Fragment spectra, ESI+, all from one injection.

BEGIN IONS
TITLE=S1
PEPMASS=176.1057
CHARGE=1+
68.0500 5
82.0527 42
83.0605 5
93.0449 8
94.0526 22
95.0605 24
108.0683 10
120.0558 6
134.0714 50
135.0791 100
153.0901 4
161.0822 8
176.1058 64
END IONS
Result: Fragments with one fitting formula: 134.0714 C7H8N3+. Retention 6.2 min.

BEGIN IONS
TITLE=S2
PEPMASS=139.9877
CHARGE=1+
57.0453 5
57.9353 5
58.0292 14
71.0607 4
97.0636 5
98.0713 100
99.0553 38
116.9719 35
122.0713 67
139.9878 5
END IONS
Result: Unassigned. Retention 6.2 min.

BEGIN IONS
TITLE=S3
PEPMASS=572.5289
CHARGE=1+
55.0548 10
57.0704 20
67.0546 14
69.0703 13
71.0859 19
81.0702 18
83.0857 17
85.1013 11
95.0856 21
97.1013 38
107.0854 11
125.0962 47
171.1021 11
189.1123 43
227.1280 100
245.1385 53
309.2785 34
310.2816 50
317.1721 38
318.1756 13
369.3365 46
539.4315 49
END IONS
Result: Fragments with one fitting formula: 171.1021 C9H15O3+, 107.0854 C8H11+, 97.1013 C7H13+, 95.0856 C7H11+, 85.1013 C6H13+, 83.0857 C6H11+, 81.0702 C6H9+, 71.0859 C5H11+, 69.0703 C5H9+, 67.0546 C5H7+, 57.0704 C4H9+, 55.0548 C4H7+. Retention 6.2 min.

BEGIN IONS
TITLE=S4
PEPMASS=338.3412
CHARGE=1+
55.0548 21 C4H7+
57.0704 49 C4H9+
69.0703 55 C5H9+
71.0859 32 C5H11+
81.0701 37 C6H9+
83.0857 70 C6H11+
85.1013 18 C6H13+
95.0856 50 C7H11+
97.1013 66 C7H13+
100.0759 17 C5H10NO+
109.1013 29 C8H13+
111.0806 20 C7H11O+
111.1170 29 C8H15+
114.0914 24 C6H12NO+
121.1012 25
123.1168 17 C9H15+
128.1069 17 C7H14NO+
135.1168 36 C10H15+
149.1326 25 C11H17+
303.3039 31 C22H39+
321.3148 42 C22H41O+
338.3417 100 precursor
END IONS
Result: Ion C22H44NO+, likely [M+H]+ of C22H43NO; structure open. Retention 6.2 min.

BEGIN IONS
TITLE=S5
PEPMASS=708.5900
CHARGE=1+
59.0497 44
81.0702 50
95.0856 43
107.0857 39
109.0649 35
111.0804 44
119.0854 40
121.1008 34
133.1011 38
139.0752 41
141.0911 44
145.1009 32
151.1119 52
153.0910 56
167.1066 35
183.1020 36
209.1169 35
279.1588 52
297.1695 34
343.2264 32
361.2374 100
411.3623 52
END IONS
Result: Ranked ion formulas (unconfirmed): C46H78NO4+ (score 0.33, explains 96%). Fragments with one fitting formula: 151.1119 C10H15O+, 145.1009 C11H13+, 141.0911 C8H13O2+, 119.0854 C9H11+, 109.0649 C7H9O+, 107.0857 C8H11+, 95.0856 C7H11+, 81.0702 C6H9+, 59.0497 C3H7O+. Retention 6.2 min.

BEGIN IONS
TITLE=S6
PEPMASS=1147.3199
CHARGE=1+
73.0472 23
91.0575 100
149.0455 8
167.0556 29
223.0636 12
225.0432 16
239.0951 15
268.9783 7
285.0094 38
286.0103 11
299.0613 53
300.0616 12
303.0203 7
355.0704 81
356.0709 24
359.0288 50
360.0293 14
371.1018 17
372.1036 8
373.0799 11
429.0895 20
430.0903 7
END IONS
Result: Reads as siloxane background ion. Retention 6.2 min.

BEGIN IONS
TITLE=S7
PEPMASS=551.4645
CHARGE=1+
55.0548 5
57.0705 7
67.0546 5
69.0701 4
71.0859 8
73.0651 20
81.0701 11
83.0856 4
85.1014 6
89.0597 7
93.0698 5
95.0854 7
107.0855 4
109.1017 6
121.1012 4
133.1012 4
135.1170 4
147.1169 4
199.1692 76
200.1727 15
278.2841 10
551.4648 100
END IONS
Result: Ranked ion formulas (unconfirmed): C34H63O5+ (score 0.21, explains 88%). Fragments with one fitting formula: 147.1169 C11H15+, 109.1017 C8H13+, 107.0855 C8H11+, 95.0854 C7H11+, 93.0698 C7H9+, 89.0597 C4H9O2+, 85.1014 C6H13+, 83.0856 C6H11+, 81.0701 C6H9+, 73.0651 C4H9O+, 71.0859 C5H11+, 67.0546 C5H7+, 57.0705 C4H9+, 55.0548 C4H7+. Retention 6.2 min.

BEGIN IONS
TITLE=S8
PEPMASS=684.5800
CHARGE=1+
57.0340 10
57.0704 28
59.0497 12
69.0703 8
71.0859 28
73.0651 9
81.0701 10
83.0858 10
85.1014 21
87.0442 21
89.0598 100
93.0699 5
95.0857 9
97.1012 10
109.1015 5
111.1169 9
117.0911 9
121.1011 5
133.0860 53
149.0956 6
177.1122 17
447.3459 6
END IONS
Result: Fragments with one fitting formula: 117.0911 C6H13O2+, 111.1169 C8H15+, 109.1015 C8H13+, 97.1012 C7H13+, 95.0857 C7H11+, 93.0699 C7H9+, 89.0598 C4H9O2+, 87.0442 C4H7O2+, 85.1014 C6H13+, 83.0858 C6H11+, 81.0701 C6H9+, 73.0651 C4H9O+, 71.0859 C5H11+, 69.0703 C5H9+, 59.0497 C3H7O+, 57.0704 C4H9+, 57.0340 C3H5O+. Commonly read as 89.0598 (polyethylene glycol unit), though other structures fit. Retention 6.2 min.

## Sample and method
Source: Homo sapiens
Acquired on: Q Exactive
Method: C18 positive ESI, Q Exactive
Clinical group: healthy
Material: nasal cavity
Extract: ethanol-water (9:1)
Dataset: Amerindians UrbanizationGradient
MassIVE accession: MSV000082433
